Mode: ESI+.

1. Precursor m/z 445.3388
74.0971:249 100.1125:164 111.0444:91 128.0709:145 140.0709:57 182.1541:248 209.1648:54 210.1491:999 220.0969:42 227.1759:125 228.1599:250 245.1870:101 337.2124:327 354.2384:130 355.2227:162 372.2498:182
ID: Candidate ion formulas, none certain: C22H45N4O5+ (score 0.19, explains 74%). By mass alone: 140.0709 C7H10NO2+, 128.0709 C6H10NO2+, 111.0444 C6H7O2+, 100.1125 C6H14N+, 74.0971 C4H12N+. Elutes at 197 s.

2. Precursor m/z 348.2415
55.0549:42[C4H7+] 69.0704:73[C5H9+] 74.0970:115[C4H12N+] 83.0861:73[C6H11+] 100.1126:999[C6H14N+] 110.0605:43[C6H8NO+] 114.0917:144[C6H12NO+] 117.1387:42[C6H17N2+] 122.0731:91[C5H13ClN+] 204.1152:440[C10H19ClNO+ (C7H16N2O lost)] 209.1651:236 227.1750:111 232.1103:536[C11H19ClNO2+ (C6H16N2 lost)] 330.1408:55 348.2437:672[precursor]
ID: Best ion formula, uncertain: C17H35ClN3O2+. Elutes at 199 s.
Possible structures for C17H34ClN3O2 [M+H]+ (probability): NCCCCCCNC(=O)CCCCC(=O)NCCCCCCl (in silico): 0.18; not listed: 0.82

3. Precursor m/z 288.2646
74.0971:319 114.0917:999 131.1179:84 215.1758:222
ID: Candidate ion formulas, none certain: C15H34N3O2+ (score 0.77, explains 83%). If right, neutral C15H33N3O2, [M+H]+. Under C15H34N3O2+: fragments: 215.1758 C11H23N2O2+, 131.1179 C6H15N2O+, 114.0917 C6H12NO+, 74.0971 C4H12N+. Elutes at 200 s.

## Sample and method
Source given for the study: environmental samples
Acquired on: Q Exactive HF
Preparation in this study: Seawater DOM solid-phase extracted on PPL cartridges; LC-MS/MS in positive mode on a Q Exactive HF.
Setting: incubation experiment E3
Material: seawater dissolved organic matter
Method: LC-MS/MS positive mode, Q Exactive HF
Extract: PPL solid-phase extraction
Study: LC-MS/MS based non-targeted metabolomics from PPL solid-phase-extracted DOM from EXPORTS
